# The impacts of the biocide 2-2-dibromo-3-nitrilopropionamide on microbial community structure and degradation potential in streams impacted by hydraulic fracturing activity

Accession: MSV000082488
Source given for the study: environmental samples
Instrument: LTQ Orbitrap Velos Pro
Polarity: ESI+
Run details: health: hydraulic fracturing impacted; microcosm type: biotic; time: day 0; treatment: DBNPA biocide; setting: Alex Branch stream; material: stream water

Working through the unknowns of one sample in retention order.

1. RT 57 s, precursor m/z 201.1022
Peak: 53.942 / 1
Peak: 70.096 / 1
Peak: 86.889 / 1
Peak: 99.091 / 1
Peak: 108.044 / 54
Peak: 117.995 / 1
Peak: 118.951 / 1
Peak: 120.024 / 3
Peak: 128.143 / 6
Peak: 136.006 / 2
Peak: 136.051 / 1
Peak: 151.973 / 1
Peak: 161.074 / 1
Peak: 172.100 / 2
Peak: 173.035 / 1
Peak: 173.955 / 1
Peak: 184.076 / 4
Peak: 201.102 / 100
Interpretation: Likely 4,4`-Oxydianiline, Nc1ccc(Oc2ccc(N)cc2)cc1 or a close isomer (C12H12N2O, [M+H]+). Likely class: Benzene and substituted derivatives. (p = 0.86).
Structure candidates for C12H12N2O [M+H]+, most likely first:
- 4,4`-Oxydianiline, Nc1ccc(Oc2ccc(N)cc2)cc1 (0.46)
- not listed (0.54)
Assigned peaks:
- 108.044: C6H6NO+ (C6H7N lost)
- 184.076: C12H10NO+ (NH3 lost)
- 201.102: precursor

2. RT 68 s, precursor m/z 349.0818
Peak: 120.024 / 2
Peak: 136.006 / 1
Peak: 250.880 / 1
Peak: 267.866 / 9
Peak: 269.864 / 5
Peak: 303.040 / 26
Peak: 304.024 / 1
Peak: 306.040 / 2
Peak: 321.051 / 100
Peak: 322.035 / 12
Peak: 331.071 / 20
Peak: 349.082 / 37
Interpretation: Neutral losses: H2O to 331.071, C2H4 to 321.051, C2H6O to 303.040. Tentative formulas, best first: C19H13N2O5+, score 0.79. The first would be C19H12N2O5 as [M+H]+. Assuming C19H13N2O5+: fragments: 331.071 C19H11N2O4+, 321.051 C17H9N2O5+.

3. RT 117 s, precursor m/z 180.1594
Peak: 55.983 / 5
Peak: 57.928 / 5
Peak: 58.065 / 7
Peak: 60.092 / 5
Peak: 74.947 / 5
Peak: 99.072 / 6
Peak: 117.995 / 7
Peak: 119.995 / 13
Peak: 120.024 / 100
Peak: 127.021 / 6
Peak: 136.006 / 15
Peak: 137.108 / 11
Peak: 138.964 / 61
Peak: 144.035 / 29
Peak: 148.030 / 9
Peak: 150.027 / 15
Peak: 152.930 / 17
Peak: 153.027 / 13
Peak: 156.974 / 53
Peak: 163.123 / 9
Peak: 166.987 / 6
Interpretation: Unknown.

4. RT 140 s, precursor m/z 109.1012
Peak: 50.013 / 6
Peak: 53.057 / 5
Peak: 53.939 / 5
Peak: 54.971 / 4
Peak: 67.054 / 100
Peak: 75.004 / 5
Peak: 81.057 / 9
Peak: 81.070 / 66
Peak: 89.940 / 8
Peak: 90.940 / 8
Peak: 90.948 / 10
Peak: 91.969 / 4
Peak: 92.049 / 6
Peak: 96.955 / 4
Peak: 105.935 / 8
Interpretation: Best ion formula, uncertain: C8H13+. This spectrum alone may not be enough to confirm it. (p = 0.77).
Assigned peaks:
- 67.054: C5H7+ (C3H6 lost)
- 81.070: C6H9+ (C2H4 lost)

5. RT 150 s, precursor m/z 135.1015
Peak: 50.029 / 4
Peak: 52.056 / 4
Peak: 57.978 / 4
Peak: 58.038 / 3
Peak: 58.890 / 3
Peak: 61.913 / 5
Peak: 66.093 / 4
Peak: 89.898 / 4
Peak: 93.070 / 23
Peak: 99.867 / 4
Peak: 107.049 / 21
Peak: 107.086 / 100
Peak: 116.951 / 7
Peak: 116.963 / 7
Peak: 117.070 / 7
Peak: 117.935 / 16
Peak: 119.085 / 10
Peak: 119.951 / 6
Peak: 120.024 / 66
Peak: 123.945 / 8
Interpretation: Not annotated.

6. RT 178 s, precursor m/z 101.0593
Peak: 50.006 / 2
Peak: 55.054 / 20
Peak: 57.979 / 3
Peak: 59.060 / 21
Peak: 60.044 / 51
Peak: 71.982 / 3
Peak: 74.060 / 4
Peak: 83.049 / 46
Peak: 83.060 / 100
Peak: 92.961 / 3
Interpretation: C5H9O2+; most likely C5H8O2 as [M+H]+. No structure assigned. Some main peaks are unassigned, so the spectrum may be mixed.

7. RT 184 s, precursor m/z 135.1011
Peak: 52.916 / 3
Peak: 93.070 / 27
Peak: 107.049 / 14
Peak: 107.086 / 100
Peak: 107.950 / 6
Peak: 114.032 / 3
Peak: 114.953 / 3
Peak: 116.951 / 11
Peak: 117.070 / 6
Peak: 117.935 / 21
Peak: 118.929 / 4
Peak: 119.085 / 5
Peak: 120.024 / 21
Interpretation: Unassigned.

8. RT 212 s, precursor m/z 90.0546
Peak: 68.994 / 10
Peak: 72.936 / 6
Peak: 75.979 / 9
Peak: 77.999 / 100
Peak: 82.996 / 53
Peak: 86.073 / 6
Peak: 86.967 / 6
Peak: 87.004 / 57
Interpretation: Composition C3H8NO2+; not identified further. Some main peaks are unassigned, so the spectrum may be mixed.

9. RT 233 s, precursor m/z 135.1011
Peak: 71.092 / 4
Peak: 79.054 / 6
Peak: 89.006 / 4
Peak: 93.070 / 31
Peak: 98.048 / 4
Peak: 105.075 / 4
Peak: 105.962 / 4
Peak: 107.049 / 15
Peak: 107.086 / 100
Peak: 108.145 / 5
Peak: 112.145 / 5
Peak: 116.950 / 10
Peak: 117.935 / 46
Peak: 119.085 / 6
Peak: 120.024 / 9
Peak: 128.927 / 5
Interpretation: Not annotated.

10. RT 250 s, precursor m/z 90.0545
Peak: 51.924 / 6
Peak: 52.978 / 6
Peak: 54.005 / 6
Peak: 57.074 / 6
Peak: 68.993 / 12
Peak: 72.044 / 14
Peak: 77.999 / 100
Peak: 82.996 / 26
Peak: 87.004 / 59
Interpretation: Composition C3H8NO2+; not identified further. Some main peaks are unassigned, so the spectrum may be mixed.

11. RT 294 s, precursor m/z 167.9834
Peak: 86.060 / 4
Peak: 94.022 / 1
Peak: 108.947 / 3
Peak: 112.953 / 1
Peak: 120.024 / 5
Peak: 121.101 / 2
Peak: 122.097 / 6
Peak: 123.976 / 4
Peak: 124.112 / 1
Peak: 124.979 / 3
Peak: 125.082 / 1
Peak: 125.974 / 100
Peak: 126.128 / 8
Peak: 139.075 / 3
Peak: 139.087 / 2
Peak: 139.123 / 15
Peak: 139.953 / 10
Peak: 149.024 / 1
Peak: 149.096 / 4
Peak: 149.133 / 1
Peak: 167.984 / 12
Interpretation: Neutral losses: C2H2O to 125.974.

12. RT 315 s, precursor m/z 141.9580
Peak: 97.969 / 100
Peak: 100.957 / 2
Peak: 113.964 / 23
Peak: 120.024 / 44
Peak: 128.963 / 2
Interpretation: Reads as inorganic or metal-containing ion. (p = 0.80)

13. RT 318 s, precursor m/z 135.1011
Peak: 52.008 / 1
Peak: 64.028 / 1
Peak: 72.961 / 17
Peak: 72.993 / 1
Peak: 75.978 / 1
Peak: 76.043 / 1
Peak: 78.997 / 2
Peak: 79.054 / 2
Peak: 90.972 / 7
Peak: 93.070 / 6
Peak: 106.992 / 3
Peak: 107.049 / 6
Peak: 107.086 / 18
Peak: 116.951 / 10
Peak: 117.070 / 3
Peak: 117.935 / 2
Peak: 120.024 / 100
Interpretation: Unknown.

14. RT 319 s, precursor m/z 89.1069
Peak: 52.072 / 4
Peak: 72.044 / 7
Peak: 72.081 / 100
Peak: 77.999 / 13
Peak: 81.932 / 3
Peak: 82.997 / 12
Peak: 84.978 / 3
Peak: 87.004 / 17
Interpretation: [M+H]+ of C4H12N2; best candidate, uncertain: Putrescine, NCCCCN. Likely class: Organonitrogen compounds. (p = 0.58).
Structure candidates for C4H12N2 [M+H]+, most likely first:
- Putrescine, NCCCCN (0.58)
- not listed (0.42)
Assigned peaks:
- 72.081: C4H10N+ (NH3 lost)

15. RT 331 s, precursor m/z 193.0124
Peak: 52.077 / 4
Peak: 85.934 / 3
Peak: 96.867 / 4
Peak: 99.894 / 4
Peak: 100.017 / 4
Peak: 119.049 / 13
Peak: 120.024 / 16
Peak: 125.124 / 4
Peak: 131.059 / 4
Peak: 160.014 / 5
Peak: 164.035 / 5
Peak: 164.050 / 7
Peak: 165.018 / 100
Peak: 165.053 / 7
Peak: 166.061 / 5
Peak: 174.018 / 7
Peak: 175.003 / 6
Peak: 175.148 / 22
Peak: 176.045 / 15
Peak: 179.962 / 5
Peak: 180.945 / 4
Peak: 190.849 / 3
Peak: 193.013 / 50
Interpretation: C9H5O5+; most likely C9H4O5 as [M+H]+. No structure assigned. (p = 0.71).
Structure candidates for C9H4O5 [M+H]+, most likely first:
- Trimellitic anhydride, O=C(O)c1ccc2c(c1)C(=O)OC2=O (0.45)
- 4-hydroxycyclohepta[c]furan-1,3,5-trione, O=C1OC(=O)c2c1cccc(=O)c2O (0.04)
- not listed (0.51)
Assigned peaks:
- 165.018: C8H5O4+ (CO lost)
- 193.013: precursor

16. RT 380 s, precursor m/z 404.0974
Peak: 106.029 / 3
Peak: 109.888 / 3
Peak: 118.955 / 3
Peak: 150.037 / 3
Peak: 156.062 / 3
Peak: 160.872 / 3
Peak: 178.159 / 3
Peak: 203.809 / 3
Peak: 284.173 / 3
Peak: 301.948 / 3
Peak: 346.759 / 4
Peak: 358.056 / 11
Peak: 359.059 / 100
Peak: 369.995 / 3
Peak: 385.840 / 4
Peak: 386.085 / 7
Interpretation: Neutral losses: C2H6O to 358.056. Tentative formulas, best first: C12H23NO12P+, score 0.34.
